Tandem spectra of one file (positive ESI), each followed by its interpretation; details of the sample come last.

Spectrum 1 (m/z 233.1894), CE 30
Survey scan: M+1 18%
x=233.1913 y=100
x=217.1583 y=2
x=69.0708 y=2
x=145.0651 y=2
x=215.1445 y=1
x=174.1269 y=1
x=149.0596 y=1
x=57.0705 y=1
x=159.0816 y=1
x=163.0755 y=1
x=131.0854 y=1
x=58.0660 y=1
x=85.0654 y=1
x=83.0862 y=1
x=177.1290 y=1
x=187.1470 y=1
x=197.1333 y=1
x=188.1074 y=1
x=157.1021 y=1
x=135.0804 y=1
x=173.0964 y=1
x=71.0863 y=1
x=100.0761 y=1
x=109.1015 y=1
Tentative composition C16H25O+. Observed at 876 s.

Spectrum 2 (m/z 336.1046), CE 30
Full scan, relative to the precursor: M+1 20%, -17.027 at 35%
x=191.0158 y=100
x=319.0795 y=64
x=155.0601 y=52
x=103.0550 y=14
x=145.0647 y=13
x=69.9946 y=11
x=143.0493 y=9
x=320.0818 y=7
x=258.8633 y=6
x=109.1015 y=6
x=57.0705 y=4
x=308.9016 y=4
Likely formula C20H14O2S ([M+NH4]+, ion C20H18NO2S+). Observed at 876 s.

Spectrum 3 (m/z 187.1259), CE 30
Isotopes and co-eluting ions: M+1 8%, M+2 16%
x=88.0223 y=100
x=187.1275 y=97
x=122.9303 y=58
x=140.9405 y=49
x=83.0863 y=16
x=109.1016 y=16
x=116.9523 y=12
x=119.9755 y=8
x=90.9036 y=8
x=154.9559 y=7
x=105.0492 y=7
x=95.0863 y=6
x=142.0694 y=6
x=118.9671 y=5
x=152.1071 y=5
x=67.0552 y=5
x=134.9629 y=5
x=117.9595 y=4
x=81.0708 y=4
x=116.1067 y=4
Tentatively 3-cyclohexyl-1,1-dimethylthiourea, CN(C)C(=S)NC1CCCCC1 (C9H18N2S, [M+H]+). (p = 0.61). Observed at 878 s.
Assigned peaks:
- 187.1275 = C9H19N2S+ precursor
- 142.0694 = C7H12NS+ (loss of C2H7N)
- 109.1016 = C8H13+ (loss of CH6N2S)
- 105.0492 = C3H9N2S+ (loss of C6H10)
- 95.0863 = C7H11+ (loss of C2H8N2S)
- 88.0223 = C3H6NS+ (loss of C6H13N)
- 83.0863 = C6H11+ (loss of C3H8N2S)
- 81.0708 = C6H9+ (loss of C3H10N2S)
- 67.0552 = C5H7+ (loss of C4H12N2S)
Candidates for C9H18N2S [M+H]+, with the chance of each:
- 3-cyclohexyl-1,1-dimethylthiourea, CN(C)C(=S)NC1CCCCC1 (0.61)
- other (0.39)

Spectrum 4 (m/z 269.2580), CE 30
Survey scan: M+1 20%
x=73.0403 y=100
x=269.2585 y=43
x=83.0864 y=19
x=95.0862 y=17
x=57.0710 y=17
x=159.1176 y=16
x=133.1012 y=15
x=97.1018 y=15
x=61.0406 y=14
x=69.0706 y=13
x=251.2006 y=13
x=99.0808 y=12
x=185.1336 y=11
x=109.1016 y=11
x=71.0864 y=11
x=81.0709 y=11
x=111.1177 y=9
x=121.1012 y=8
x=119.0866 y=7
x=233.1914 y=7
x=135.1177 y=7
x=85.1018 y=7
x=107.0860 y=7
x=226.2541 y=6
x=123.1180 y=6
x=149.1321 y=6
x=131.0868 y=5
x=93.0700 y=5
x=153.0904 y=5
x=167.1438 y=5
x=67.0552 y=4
Likely formula C16H32N2O ([M+H]+, ion C16H33N2O+). (p = 0.78). Observed at 878 s.
Assigned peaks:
- 269.2585 = C16H33N2O+ precursor
- 226.2541 = C15H32N+ (loss of HNCO)
- 167.1438 = C11H19O+ (loss of C5H14N2)
- 135.1177 = C10H15+ (loss of C6H18N2O)
- 133.1012 = C10H13+ (loss of C6H20N2O)
- 131.0868 = C10H11+ (loss of C6H22N2O)
- 123.1180 = C9H15+ (loss of C7H18N2O)
- 121.1012 = C9H13+ (loss of C7H20N2O)
- 119.0866 = C9H11+ (loss of C7H22N2O)
- 111.1177 = C8H15+ (loss of C8H18N2O)
- 109.1016 = C8H13+ (loss of C8H20N2O)
- 107.0860 = C8H11+ (loss of C8H22N2O)
- 99.0808 = C6H11O+ (loss of C10H22N2)
- 97.1018 = C7H13+ (loss of C9H20N2O)
- 95.0862 = C7H11+ (loss of C9H22N2O)
- 93.0700 = C7H9+ (loss of C9H24N2O)
- 85.1018 = C6H13+ (loss of C10H20N2O)
- 83.0864 = C6H11+ (loss of C10H22N2O)
- 81.0709 = C6H9+ (loss of C10H24N2O)
- 73.0403 = C2H5N2O+ (loss of C14H28)
- 71.0864 = C5H11+ (loss of C11H22N2O)
- 69.0706 = C5H9+
- 67.0552 = C5H7+
- 57.0710 = C4H9+

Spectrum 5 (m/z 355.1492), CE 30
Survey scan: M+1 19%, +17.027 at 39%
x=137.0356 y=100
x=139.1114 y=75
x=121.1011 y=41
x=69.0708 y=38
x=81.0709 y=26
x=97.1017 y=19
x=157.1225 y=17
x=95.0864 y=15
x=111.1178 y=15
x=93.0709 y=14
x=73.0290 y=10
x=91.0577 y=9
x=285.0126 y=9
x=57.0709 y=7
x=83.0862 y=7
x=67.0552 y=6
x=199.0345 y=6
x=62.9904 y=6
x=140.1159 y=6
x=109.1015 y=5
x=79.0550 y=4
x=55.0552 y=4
Fragments with one fitting formula: 157.1225 C9H17O2+, 109.1015 C8H13+, 97.1017 C7H13+, 95.0864 C7H11+, 83.0862 C6H11+, 73.0290 C3H5O2+. Observed at 878 s.

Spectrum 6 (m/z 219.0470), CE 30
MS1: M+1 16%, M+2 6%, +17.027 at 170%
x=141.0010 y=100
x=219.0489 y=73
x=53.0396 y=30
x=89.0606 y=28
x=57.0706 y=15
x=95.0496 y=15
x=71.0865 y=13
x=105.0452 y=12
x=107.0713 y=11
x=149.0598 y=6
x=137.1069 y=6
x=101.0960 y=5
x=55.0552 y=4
Likely Diphenylsulfone, O=S(=O)(c1ccccc1)c1ccccc1 (C12H10O2S, [M+H]+). Class: Benzene and substituted derivatives. (p = 0.89). Observed at 879 s.
Assigned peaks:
- 219.0489 = C12H11O2S+ precursor
- 149.0598 = C9H9O2+ (loss of C3H2S)
- 141.0010 = C6H5O2S+ (*S(=O)(=O)c1ccccc1)
- 95.0496 = C6H7O+ (loss of C6H4OS)
- 55.0552 = C4H7+ (loss of C8H4O2S)
- 53.0396 = C4H5+ (loss of C8H6O2S)
Candidates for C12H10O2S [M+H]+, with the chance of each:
- Diphenylsulfone, O=S(=O)(c1ccccc1)c1ccccc1 (0.89)
- other (0.11)

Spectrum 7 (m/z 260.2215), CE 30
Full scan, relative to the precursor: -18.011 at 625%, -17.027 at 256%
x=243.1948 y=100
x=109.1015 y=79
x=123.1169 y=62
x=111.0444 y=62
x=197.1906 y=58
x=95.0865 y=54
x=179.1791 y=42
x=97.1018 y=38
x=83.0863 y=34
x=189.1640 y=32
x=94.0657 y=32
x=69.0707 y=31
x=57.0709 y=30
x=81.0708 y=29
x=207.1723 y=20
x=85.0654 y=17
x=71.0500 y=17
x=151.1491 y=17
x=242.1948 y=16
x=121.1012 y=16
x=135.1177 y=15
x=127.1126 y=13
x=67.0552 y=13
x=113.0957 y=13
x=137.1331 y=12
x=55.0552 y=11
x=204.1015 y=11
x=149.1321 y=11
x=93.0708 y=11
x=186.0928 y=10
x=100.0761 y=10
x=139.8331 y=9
Ion formula C14H30NO3+; adduct and structure open. (p = 1.00). Observed at 879 s.
Assigned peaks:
- 197.1906 = C13H25O+ (loss of CH5NO2)
- 189.1640 = C14H21+ (loss of H9NO3)
- 151.1491 = C11H19+ (loss of C3H11NO3)
- 149.1321 = C11H17+ (loss of C3H13NO3)
- 137.1331 = C10H17+ (loss of C4H13NO3)
- 135.1177 = C10H15+ (loss of C4H15NO3)
- 127.1126 = C8H15O+ (loss of C6H15NO2)
- 123.1169 = C9H15+ (loss of C5H15NO3)
- 121.1012 = C9H13+ (loss of C5H17NO3)
- 113.0957 = C7H13O+ (loss of C7H17NO2)
- 111.0444 = C6H7O2+ (loss of C8H23NO)
- 109.1015 = C8H13+ (loss of C6H17NO3)
- 97.1018 = C7H13+ (loss of C7H17NO3)
- 95.0865 = C7H11+ (loss of C7H19NO3)
- 93.0708 = C7H9+ (loss of C7H21NO3)
- 85.0654 = C5H9O+ (loss of C9H21NO2)
- 83.0863 = C6H11+ (loss of C8H19NO3)
- 81.0708 = C6H9+ (loss of C8H21NO3)
- 71.0500 = C4H7O+ (loss of C10H23NO2)
- 69.0707 = C5H9+ (loss of C9H21NO3)
- 67.0552 = C5H7+ (loss of C9H23NO3)
- 57.0709 = C4H9+
- 55.0552 = C4H7+

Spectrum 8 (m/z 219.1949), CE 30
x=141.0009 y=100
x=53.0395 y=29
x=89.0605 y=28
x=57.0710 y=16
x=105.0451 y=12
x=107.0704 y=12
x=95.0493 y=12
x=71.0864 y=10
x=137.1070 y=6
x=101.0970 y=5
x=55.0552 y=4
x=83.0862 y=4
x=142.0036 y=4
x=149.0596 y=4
Ion formula C12H27O3+; adduct and structure open. The spectrum may be mixed. Observed at 879 s.

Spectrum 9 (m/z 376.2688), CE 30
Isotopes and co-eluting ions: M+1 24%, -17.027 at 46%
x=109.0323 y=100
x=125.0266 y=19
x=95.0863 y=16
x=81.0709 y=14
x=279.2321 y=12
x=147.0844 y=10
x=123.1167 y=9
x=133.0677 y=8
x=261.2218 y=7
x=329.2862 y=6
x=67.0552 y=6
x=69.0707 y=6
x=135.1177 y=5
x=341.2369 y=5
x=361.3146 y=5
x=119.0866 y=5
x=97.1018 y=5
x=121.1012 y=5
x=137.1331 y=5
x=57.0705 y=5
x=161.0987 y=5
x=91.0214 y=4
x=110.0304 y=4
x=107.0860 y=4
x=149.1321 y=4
Tentative composition C19H38NO6+. A better scan would help confirm this. Some main peaks are unassigned, so the spectrum may be mixed. Observed at 880 s.

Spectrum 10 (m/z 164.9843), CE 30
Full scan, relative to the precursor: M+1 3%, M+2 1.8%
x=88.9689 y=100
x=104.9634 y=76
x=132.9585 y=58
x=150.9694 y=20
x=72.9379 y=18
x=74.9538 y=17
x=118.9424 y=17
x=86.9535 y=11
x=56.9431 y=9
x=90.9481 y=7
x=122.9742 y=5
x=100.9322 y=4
Reads as inorganic or metal-containing ion. (p = 0.80). Observed at 880 s.

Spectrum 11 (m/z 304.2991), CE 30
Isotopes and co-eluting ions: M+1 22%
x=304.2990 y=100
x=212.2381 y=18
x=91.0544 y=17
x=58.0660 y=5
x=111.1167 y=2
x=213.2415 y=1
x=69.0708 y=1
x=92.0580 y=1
Candidate ion formulas, none certain: C21H38N+ (score 0.89, explains 66%). Assuming C21H38N+: peaks explained: 212.2381 C14H30N+, 111.1167 C8H15+, 91.0544 C7H7+, 69.0708 C5H9+, 58.0660 C3H8N+. Observed at 881 s.

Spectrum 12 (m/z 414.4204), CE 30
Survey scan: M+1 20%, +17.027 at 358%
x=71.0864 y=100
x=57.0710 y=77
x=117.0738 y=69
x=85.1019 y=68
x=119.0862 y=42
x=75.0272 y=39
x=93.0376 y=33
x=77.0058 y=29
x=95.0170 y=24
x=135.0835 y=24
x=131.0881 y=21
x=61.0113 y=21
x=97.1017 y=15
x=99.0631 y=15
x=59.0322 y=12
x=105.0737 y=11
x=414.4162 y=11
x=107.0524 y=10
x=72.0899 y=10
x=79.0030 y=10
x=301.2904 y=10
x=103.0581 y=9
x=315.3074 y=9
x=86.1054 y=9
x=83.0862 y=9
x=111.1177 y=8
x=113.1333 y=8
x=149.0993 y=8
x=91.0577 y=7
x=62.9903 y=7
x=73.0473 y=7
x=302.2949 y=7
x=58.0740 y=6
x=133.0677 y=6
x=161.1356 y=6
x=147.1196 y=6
Fragments with one fitting formula: 119.0862 C9H11+, 113.1333 C8H17+, 111.1177 C8H15+, 97.1017 C7H13+, 85.1019 C6H13+, 83.0862 C6H11+. Observed at 881 s.

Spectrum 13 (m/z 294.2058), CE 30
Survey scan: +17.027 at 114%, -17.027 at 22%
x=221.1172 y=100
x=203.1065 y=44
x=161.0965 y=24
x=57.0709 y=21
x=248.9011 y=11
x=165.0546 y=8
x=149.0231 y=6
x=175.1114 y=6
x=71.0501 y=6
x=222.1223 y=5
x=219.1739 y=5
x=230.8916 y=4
Likely formula C17H24O3 ([M+NH4]+, ion C17H28NO3+). Class: Benzene and substituted derivatives. A better scan would help confirm this. (p = 0.91). Observed at 882 s.
Assigned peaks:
- 221.1172 = C13H17O3+ (loss of C4H11N)
- 165.0546 = C9H9O3+ (loss of C8H19N)
- 161.0965 = C11H13O+ (loss of C6H15NO2)
- 149.0231 = C8H5O3+ (loss of C9H23N)
- 71.0501 = C4H7O+
- 57.0709 = C4H9+

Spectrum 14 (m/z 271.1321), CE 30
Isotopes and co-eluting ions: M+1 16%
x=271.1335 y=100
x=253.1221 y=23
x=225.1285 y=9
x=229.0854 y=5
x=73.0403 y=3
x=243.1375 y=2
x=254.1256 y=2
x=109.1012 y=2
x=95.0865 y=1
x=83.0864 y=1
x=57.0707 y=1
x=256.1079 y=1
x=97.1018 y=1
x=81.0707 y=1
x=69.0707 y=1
Likely formula C17H18O3 ([M+H]+, ion C17H19O3+). Observed at 883 s.

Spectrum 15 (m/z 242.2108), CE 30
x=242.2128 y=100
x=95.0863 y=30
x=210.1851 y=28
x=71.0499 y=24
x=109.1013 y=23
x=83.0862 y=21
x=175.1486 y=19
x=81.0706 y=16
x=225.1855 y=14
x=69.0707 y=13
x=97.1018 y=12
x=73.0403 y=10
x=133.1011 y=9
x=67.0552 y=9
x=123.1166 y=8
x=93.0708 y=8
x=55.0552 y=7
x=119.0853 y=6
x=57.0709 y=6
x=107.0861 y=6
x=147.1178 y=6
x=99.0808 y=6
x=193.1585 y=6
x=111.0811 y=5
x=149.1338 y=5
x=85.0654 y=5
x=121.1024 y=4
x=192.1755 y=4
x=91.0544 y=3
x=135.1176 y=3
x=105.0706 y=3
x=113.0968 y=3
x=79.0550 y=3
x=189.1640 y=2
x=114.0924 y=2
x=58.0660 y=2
Likely formula C14H27NO2 ([M+H]+, ion C14H28NO2+). (p = 0.75). Observed at 884 s.
Assigned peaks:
- 242.2128 = C14H28NO2+ precursor
- 225.1855 = C14H25O2+ (loss of NH3)
- 193.1585 = C13H21O+ (loss of CH7NO)
- 192.1755 = C13H22N+ (loss of CH6O2)
- 189.1640 = C14H21+ (loss of 2 H2O + NH3)
- 175.1486 = C13H19+ (loss of CH9NO2)
- 149.1338 = C11H17+ (loss of C3H11NO2)
- 147.1178 = C11H15+ (loss of C3H13NO2)
- 133.1011 = C10H13+ (loss of C4H15NO2)
- 123.1166 = C9H15+ (loss of C5H13NO2)
- 121.1024 = C9H13+ (loss of C5H15NO2)
- 119.0853 = C9H11+ (loss of C5H17NO2)
- 114.0924 = C6H12NO+ (loss of C8H16O)
- 113.0968 = C7H13O+ (loss of C7H15NO)
- 111.0811 = C7H11O+ (loss of C7H17NO)
- 109.1013 = C8H13+ (loss of C6H15NO2)
- 107.0861 = C8H11+ (loss of C6H17NO2)
- 105.0706 = C8H9+ (loss of C6H19NO2)
- 99.0808 = C6H11O+ (loss of C8H17NO)
- 97.1018 = C7H13+ (loss of C7H15NO2)
- 95.0863 = C7H11+ (loss of C7H17NO2)
- 93.0708 = C7H9+ (loss of C7H19NO2)
- 91.0544 = C7H7+ (loss of C7H21NO2)
- 85.0654 = C5H9O+ (loss of C9H19NO)
- 83.0862 = C6H11+ (loss of C8H17NO2)
- 81.0706 = C6H9+ (loss of C8H19NO2)
- 79.0550 = C6H7+ (loss of C8H21NO2)
- 71.0499 = C4H7O+ (loss of C10H21NO)
- 69.0707 = C5H9+ (loss of C9H19NO2)
- 67.0552 = C5H7+ (loss of C9H21NO2)
- 58.0660 = C3H8N+ (loss of C11H20O2)
- 57.0709 = C4H9+ (loss of C10H19NO2)
- 55.0552 = C4H7+ (loss of C10H21NO2)
Candidates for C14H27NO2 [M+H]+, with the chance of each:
- methyl (Z)-13-aminotridec-8-enoate, COC(=O)CCCCCCC=CCCCCN (0.33)
- other (0.67)

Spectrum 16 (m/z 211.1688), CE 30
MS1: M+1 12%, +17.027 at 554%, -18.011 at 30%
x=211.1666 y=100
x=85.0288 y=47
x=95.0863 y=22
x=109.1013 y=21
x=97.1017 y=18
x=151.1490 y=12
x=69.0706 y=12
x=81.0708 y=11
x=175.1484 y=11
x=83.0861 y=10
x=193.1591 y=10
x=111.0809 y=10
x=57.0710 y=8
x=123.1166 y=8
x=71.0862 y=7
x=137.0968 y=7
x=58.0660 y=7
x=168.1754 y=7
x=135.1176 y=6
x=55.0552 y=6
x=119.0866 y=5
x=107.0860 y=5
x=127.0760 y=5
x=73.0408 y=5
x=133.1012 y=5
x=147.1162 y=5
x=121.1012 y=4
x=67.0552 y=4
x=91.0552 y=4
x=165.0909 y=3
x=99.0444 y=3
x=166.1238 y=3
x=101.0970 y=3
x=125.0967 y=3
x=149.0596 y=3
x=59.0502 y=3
Mass differences fit H2O to 193.1591, 2 H2O to 175.1484, C2H4O2 to 151.1490. Fragments with one fitting formula: 166.1238 C10H16NO+, 151.1490 C11H19+, 137.0968 C9H13O+, 135.1176 C10H15+, 127.0760 C7H11O2+, 125.0967 C8H13O+, 121.1012 C9H13+, 111.0809 C7H11O+, 109.1013 C8H13+, 107.0860 C8H11+, 101.0970 C6H13O+, 99.0444 C5H7O2+, 97.1017 C7H13+, 95.0863 C7H11+, 85.0288 C4H5O2+, 83.0861 C6H11+, 71.0862 C5H11+, 69.0706 C5H9+. Observed at 884 s.

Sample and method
Species: Homo sapiens
MS platform: Agilent 6545 QTOF
Material: breast cancer cells
Strain: MDA-MB-231
Extract: 80% methanol
Genotype: control (empty vector)
Sample: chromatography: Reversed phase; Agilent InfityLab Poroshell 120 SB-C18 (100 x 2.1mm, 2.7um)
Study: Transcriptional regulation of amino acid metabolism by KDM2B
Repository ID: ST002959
